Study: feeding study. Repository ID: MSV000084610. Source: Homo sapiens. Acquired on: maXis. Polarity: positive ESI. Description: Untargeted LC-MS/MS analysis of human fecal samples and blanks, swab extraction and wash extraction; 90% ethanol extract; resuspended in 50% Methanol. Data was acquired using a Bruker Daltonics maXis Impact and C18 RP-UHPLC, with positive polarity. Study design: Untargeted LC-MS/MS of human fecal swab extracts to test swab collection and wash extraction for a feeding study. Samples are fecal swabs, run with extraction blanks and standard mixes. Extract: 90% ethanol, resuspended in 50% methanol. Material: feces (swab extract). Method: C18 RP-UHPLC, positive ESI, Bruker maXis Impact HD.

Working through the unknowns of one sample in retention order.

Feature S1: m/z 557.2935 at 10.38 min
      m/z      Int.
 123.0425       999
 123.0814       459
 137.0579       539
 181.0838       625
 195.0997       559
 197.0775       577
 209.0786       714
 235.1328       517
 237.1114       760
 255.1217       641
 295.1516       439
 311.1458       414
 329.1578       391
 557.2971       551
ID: Formula candidates: C26H46NaO11+, score 0.11. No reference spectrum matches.

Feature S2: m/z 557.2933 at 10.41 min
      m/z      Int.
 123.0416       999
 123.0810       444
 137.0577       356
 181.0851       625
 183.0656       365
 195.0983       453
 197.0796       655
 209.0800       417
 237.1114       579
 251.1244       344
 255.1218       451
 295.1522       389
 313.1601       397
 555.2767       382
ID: Formula candidates: C26H46NaO11+, score 0.14. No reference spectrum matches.

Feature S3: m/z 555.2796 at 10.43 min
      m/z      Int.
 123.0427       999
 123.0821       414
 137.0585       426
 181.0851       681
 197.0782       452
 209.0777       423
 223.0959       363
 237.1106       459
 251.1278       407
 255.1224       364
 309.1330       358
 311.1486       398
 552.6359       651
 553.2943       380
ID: Fragments with one fitting formula: 123.0821 C8H11O+. No confident formula. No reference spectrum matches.

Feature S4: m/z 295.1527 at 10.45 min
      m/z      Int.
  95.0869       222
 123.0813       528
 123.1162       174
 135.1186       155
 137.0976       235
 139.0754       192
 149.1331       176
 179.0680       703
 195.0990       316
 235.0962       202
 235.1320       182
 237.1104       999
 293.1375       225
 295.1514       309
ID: Neutral losses: C2H4O2 to 235.1320. Ion formula probably C14H24NaO5+. This scan alone may not settle the call. Confidence 0.64.

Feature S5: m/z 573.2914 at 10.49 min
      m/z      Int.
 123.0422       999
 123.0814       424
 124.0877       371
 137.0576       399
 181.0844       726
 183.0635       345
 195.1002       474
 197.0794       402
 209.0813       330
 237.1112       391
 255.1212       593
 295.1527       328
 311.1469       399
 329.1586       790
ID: No confident formula. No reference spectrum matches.

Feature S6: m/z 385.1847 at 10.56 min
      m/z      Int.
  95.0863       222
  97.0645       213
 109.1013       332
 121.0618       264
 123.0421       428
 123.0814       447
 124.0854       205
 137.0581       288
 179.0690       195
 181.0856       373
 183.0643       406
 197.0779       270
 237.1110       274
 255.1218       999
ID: Fragments with one fitting formula: 109.1013 C8H13+, 95.0863 C7H11+. Formula candidates: C17H30NaO8+, score 0.09. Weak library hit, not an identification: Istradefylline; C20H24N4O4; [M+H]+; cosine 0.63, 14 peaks.

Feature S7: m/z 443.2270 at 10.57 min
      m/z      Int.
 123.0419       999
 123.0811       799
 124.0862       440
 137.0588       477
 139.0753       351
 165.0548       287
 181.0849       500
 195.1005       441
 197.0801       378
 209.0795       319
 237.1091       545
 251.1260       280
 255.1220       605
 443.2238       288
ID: Ion formula probably C20H36NaO9+. This scan alone may not settle the call. Confidence 0.72.

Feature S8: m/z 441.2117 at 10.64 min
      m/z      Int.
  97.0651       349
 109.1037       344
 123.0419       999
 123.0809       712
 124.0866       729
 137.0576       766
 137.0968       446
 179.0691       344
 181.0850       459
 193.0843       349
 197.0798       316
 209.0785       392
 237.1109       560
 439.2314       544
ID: Ion formula probably C20H34NaO9+. This scan alone may not settle the call. Confidence 0.72.

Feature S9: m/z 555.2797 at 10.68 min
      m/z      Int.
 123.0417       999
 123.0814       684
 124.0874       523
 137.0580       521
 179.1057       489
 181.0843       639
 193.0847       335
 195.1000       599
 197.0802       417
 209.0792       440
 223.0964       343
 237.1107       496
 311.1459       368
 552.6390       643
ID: No confident formula. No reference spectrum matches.

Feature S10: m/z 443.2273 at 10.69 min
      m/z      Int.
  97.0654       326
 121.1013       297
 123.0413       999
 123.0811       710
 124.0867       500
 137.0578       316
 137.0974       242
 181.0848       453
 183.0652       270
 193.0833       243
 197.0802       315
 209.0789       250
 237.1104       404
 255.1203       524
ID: Ion formula probably C20H36NaO9+. This scan alone may not settle the call. Confidence 0.69.

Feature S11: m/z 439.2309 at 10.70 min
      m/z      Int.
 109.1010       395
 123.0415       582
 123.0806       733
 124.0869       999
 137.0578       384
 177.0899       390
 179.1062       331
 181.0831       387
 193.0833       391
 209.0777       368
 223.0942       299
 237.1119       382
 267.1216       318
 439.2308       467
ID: Formula candidates: C21H36NaO8+, score 0.15. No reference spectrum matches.

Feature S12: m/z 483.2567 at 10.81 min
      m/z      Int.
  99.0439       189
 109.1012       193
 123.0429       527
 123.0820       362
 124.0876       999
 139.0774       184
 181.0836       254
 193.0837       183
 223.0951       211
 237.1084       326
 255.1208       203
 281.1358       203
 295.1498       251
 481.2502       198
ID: Fragments with one fitting formula: 123.0820 C8H11O+, 109.1012 C8H13+. No confident formula. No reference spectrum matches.

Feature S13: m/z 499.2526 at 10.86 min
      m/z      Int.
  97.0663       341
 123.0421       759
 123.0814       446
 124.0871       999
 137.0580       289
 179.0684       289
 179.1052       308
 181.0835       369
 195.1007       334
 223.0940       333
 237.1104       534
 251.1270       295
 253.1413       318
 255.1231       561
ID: Ion formula probably C23H40NaO10+. Confidence 0.56.

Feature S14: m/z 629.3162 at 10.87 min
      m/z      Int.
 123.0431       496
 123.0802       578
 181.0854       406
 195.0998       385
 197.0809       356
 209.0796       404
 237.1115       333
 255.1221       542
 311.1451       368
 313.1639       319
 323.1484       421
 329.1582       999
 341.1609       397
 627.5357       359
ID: Formula candidates: C29H50NaO13+, score 0.10. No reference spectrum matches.

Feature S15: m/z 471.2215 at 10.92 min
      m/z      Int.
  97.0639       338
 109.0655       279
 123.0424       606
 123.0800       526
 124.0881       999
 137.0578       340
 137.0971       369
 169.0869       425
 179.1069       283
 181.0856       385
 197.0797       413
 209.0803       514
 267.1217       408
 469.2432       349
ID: Formula candidates: C21H36NaO10+, score 0.10. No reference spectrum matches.
